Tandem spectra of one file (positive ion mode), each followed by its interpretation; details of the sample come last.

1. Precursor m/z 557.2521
strong (>30%): 105.0338 [C7H5O+] 267.1741 [C19H23O+] 277.1594 [C20H21O+] 295.1682 [C20H23O2+] 313.1788 [C20H25O3+]
medium (5-30%): 133.0850 173.0953 [C12H13O+] 193.0863 [C11H13O3+] 201.0898 [C13H13O2+] 213.1268 [C15H17O+] 221.1352 225.1270 [C16H17O+] 239.1409 [C17H19O+] 249.1617 [C19H21+] 253.1218 [C17H17O2+] 253.1561 [C18H21O+] 285.1838 [C19H25O2+] 296.1711 335.1641 [C22H23O3+] 399.1953 [C27H27O3+] 417.2019 [C27H29O4+] 539.4138
Call: [M+H]+ of C34H36O7; a weak lead is Ingenol 3,20-dibenzoate, CC1=CC23C(=O)C(C=C(COC(=O)c4ccccc4)C(O)C2(O)C1OC(=O)c1ccccc1)C1C(CC3C)C1(C)C or something close to it. It comes off at 8.6 min.
Structure candidates for C34H36O7 [M+H]+, most likely first: Ingenol 3,20-dibenzoate, CC1=CC23C(=O)C(C=C(COC(=O)c4ccccc4)C(O)C2(O)C1OC(=O)c1ccccc1)C1C(CC3C)C1(C)C (0.11); other (0.89)

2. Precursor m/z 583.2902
strong (>30%): 105.0332 [C7H5O+] 345.1686 [C20H25O5+] 467.2073 [C27H31O7+]
medium (5-30%): 121.0633 [C8H9O+] 149.0974 [C10H13O+] 159.0828 161.0971 [C11H13O+] 161.1301 163.0794 215.1450 [C15H19O+] 239.1436 [C17H19O+] 255.1573 [C14H23O4+] 277.1527 281.1573 [C12H25O7+] 294.1646 295.1699 [C20H23O2+] 299.1627 [C19H23O3+] 309.1449 [C20H21O3+] 311.1666 317.1728 [C19H25O4+] 327.1564 [C20H23O4+] 583.2872 [precursor]
Call: Best ion formula, uncertain: C33H43O9+. It comes off at 8.7 min.

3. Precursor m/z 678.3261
strong (>30%): 105.0335 [C7H5O+] 297.1839 [C20H25O2+] 601.2775 [C36H41O8+ (C2H7NO2 lost)]
medium (5-30%): 106.0378 161.0964 [C11H13O+] 161.1324 [C12H17+] 201.0877 241.1182 241.1588 [C17H21O+] 251.1806 [C19H23+] 269.1895 [C19H25O+] 279.1741 [C20H23O+] 287.2018 [C19H27O2+] 298.1879 311.1661 315.1936 [C20H27O3+] 327.1627 [C13H27O9+] 401.2128 419.2190 [C27H31O4+] 479.2431 [C29H35O6+] 539.2528 602.2806
Call: Best ion formula, uncertain: C38H48NO10+. It comes off at 8.7 min.

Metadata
Source: Euphorbia cyparissias
MS platform: Maxis II q-TOF
Preparation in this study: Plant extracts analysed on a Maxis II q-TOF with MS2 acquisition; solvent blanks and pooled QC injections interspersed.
Dataset: Various plant parts
Accession: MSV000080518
